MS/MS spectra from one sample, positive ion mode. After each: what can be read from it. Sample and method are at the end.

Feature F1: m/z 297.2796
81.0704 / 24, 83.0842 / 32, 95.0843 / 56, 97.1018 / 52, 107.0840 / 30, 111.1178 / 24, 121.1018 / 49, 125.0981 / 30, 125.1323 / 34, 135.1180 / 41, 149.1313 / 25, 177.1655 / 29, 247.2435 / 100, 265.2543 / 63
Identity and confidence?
The ion is C19H37O2+. A better scan would help confirm this. Retention 6.9 min.

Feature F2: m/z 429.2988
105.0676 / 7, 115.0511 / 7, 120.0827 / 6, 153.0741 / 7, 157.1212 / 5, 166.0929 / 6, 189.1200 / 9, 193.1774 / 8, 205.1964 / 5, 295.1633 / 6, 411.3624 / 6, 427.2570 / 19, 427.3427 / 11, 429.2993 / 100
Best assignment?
Not annotated. Retention 6.9 min.

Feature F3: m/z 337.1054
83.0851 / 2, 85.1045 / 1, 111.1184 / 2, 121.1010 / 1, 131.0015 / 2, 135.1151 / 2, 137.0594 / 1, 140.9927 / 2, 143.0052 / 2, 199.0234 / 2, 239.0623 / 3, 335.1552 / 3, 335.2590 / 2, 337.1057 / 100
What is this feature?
Best ion formula, uncertain: C18H18NaO5+. Retention 6.9 min.

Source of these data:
Sample origin: Homo sapiens
Acquired on: maXis
Preparation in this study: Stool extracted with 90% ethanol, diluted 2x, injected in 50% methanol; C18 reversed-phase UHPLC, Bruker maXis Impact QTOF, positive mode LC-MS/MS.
Clinical group: rotavirus vaccine non-responder
Cesarean delivery: No
Material: stool
Treatment: antibiotic use: <1 month
Extract: 90% ethanol
Project: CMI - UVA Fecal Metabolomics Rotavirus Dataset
